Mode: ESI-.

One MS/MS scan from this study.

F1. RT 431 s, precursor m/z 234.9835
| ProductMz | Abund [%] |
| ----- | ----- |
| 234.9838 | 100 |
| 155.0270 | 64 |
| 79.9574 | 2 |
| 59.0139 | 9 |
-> Likely formula C8H9ClO4S ([M-H]-, ion C8H8ClO4S-). Class: Organic sulfuric acids and derivatives. Estimated probability 0.85.
Peak formulas, by exact mass: 234.9838 C8H8ClO4S- (precursor); 155.0270 C8H8ClO- loss of SO3; 59.0139 C2H3O2-
Structure candidates for C8H9ClO4S [M-H]-, most likely first: CCc1cc(OS(=O)(=O)O)ccc1Cl (in silico) 0.10; CCc1ccc(OS(=O)(=O)O)c(Cl)c1 (in silico) 0.03; other 0.87
